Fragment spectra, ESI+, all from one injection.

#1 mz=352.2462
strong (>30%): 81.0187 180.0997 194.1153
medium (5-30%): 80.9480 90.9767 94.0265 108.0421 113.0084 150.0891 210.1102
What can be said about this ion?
C18H35NNaO4+; most likely C18H35NO4 as [M+Na]+. No structure assigned. (p = 0.74). Retention time: 10.7 min.
Ranked candidates for C18H35NO4 [M+Na]+: CCCCCCCCC1OOC(CCCCCCCC(N)=O)O1 (in silico) 0.19 | other 0.81

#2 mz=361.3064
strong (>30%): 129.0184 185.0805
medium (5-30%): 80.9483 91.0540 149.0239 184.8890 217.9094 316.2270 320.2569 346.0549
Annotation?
Small ions: 129.0184 C5H5O4+, 91.0540 C7H7+. Formula: undetermined. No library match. Retention time: 10.7 min.

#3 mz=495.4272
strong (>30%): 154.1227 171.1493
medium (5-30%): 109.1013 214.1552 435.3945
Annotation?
Best ion formula, uncertain: C28H55N4O3+. (p = 0.68). Retention time: 10.8 min.

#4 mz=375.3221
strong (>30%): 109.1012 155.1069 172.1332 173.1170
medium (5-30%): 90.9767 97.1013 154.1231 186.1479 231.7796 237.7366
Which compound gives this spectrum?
Best ion formula, uncertain: C20H43N2O4+. Another ion of the same compound would help confirm this. (p = 0.52). Retention time: 10.8 min.

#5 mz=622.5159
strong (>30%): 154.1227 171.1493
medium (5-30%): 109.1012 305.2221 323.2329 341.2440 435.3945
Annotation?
C36H68N3O5+; most likely C36H67N3O5 as [M+H]+. No structure assigned. Another ion of the same compound would help confirm this. (p = 0.82). Retention time: 10.9 min.

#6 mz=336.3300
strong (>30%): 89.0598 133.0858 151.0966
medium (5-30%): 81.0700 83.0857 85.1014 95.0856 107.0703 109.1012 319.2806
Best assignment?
Small ions: 133.0858 C6H13O3+, 95.0856 C7H11+, 89.0598 C4H9O2+. Commonly read as 133.0858 (polyethylene glycol unit), 89.0598 (polyethylene glycol unit), though other structures fit. Formula: undetermined. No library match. Retention time: 10.9 min.

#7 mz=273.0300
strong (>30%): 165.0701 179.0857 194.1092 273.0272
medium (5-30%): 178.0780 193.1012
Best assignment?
Best ion formula, uncertain: C15H14Br+. (p = 0.63). Retention time: 10.9 min.

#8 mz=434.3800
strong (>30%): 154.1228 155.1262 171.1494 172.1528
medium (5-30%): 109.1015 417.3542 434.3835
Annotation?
Small ions: 171.1494 C9H19N2O+, 154.1228 C9H16NO+, 109.1015 C8H13+. Formula: undetermined. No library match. Retention time: 11.0 min.

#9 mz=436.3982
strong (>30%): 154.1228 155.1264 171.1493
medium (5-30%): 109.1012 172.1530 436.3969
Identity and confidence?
Small ions: 171.1493 C9H19N2O+, 154.1228 C9H16NO+, 109.1012 C8H13+. Formula: undetermined. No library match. Retention time: 11.0 min.

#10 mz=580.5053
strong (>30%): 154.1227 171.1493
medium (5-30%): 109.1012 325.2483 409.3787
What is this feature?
Small ions: 171.1493 C9H19N2O+, 154.1227 C9H16NO+, 109.1012 C8H13+. Ranked ion formulas (unconfirmed): C34H66N3O4+ (93% of fragment height). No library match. Retention time: 11.0 min.

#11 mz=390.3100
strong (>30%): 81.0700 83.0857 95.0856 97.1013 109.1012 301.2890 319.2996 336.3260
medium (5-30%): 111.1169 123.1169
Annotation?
Small ions: 97.1013 C7H13+, 95.0856 C7H11+, 81.0700 C6H9+. Formula: undetermined. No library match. Retention time: 11.1 min.

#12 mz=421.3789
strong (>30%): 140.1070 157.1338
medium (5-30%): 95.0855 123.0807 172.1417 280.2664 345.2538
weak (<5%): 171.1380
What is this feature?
Best ion formula, uncertain: C26H49N2O2+. (p = 0.69). Retention time: 11.2 min.

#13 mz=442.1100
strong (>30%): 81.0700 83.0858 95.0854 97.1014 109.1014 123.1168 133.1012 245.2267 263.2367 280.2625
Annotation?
Small ions: 109.1014 C8H13+, 95.0854 C7H11+, 81.0700 C6H9+. Formula: undetermined. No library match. Retention time: 11.2 min.

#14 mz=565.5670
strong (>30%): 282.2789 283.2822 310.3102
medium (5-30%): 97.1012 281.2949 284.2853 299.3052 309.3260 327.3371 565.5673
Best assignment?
[M+H]+ of C36H72N2O2; probably N-[2-(hexadecanoylamino)ethyl]octadecanamide, CCCCCCCCCCCCCCCCCC(=O)NCCNC(=O)CCCCCCCCCCCCCCC or a near isomer. (p = 0.70). Retention time: 11.2 min.
Ranked candidates for C36H72N2O2 [M+H]+: N-[2-(hexadecanoylamino)ethyl]octadecanamide, CCCCCCCCCCCCCCCCCC(=O)NCCNC(=O)CCCCCCCCCCCCCCC 0.70 | other 0.30

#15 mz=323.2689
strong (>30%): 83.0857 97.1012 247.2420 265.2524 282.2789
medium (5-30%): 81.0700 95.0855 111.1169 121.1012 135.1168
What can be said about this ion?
Small ions: 97.1012 C7H13+, 95.0855 C7H11+, 83.0857 C6H11+. Formula: undetermined. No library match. Retention time: 11.3 min.

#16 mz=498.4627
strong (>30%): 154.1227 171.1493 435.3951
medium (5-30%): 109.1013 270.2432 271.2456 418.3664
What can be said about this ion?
Small ions: 171.1493 C9H19N2O+, 154.1227 C9H16NO+, 109.1013 C8H13+. Ranked ion formulas (unconfirmed): C29H60N3O3+ (76% of fragment height). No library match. Retention time: 11.3 min.

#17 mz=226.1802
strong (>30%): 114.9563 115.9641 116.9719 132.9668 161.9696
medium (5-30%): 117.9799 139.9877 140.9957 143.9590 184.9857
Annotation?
Best ion formula, uncertain: C13H24NO2+. A better scan would help confirm this. Much of the strong signal is not assigned to this ion. Retention time: 11.3 min.

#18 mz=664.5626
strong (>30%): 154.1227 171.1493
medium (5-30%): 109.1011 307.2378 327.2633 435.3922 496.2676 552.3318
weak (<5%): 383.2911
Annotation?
Small ions: 171.1493 C9H19N2O+, 154.1227 C9H16NO+, 109.1011 C8H13+. Ranked ion formulas (unconfirmed): C39H74N3O5+ (63% of fragment height). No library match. Retention time: 11.4 min.

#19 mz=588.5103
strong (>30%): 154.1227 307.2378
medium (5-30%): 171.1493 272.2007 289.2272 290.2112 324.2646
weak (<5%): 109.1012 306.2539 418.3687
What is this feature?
Small ions: 171.1493 C9H19N2O+, 154.1227 C9H16NO+. Ranked ion formulas (unconfirmed): C36H66N3O3+ (100% of fragment height). Top candidate: [M+H]+ of C36H65N3O3. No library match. Retention time: 11.4 min.

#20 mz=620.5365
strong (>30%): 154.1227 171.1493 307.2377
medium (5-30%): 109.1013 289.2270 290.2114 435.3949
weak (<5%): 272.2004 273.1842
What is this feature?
Small ions: 171.1493 C9H19N2O+, 154.1227 C9H16NO+, 109.1013 C8H13+. Ranked ion formulas (unconfirmed): C37H70N3O4+ (100% of fragment height). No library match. Retention time: 11.4 min.

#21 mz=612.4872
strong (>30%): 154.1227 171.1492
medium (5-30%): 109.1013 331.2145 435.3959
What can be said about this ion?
Small ions: 171.1492 C9H19N2O+, 154.1227 C9H16NO+, 109.1013 C8H13+. Formula: undetermined. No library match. Retention time: 11.4 min.

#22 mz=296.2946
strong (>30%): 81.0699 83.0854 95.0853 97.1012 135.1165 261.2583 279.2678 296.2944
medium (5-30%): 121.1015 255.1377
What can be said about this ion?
Losses from the precursor: NH3 to 279.2678, H2O + NH3 to 261.2583. A weak lead: FA 19:1 amide, C19H37NO, [M+H]+. (p = 0.59). Retention time: 11.4 min.

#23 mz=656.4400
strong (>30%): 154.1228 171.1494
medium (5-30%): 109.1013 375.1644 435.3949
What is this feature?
Small ions: 171.1494 C9H19N2O+, 154.1228 C9H16NO+, 109.1013 C8H13+. Formula: undetermined. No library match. Retention time: 11.5 min.

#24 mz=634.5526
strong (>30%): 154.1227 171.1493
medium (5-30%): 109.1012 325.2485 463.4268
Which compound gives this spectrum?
Small ions: 171.1493 C9H19N2O+, 154.1227 C9H16NO+, 109.1012 C8H13+. Ranked ion formulas (unconfirmed): C38H72N3O4+ (93% of fragment height). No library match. Retention time: 11.5 min.

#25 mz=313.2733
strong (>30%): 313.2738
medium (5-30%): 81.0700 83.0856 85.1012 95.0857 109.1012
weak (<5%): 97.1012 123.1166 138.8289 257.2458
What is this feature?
Likely the lipid MG 16:0 (C19H38O4, [M+H-H2O]+). (p = 0.72). Retention time: 11.8 min.

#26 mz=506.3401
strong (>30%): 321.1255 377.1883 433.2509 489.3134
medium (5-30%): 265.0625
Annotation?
Losses from the precursor: NH3 to 489.3134. [M+NH4]+ of C29H45O4P; best candidate, uncertain: bis(2,4-ditert-butylphenyl) methyl phosphate, COP(=O)(Oc1ccc(C(C)(C)C)cc1C(C)(C)C)Oc1ccc(C(C)(C)C)cc1C(C)(C)C. (p = 0.64). Retention time: 12.0 min.
Ranked candidates for C29H45O4P [M+NH4]+: bis(2,4-ditert-butylphenyl) methyl phosphate, COP(=O)(Oc1ccc(C(C)(C)C)cc1C(C)(C)C)Oc1ccc(C(C)(C)C)cc1C(C)(C)C 0.64 | other 0.36

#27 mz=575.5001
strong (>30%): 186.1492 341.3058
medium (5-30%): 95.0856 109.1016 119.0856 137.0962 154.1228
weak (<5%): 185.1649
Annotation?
Small ions: 154.1228 C9H16NO+, 137.0962 C9H13O+, 109.1016 C8H13+. Ranked ion formulas (unconfirmed): C32H67N2O6+ (94% of fragment height). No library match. Retention time: 12.0 min.

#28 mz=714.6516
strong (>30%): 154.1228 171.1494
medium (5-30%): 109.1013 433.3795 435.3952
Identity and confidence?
Small ions: 171.1494 C9H19N2O+, 154.1228 C9H16NO+, 109.1013 C8H13+. Ranked ion formulas (unconfirmed): C45H84N3O3+ (90% of fragment height). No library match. Retention time: 12.9 min.

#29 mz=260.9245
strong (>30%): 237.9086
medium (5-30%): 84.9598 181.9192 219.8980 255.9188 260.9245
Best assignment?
Reads as inorganic or metal-containing ion. (p = 0.80). Retention time: 13.3 min.

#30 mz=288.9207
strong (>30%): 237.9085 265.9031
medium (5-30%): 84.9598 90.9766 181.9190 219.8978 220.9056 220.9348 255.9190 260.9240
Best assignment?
Reads as inorganic or metal-containing ion. (p = 0.80). Retention time: 13.4 min.

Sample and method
Source given for the study: environmental samples
Mass spectrometer: Q Exactive
Material: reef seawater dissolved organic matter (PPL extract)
Extract: solid-phase extraction (PPL)
Setting: coral reef, Moorea
Data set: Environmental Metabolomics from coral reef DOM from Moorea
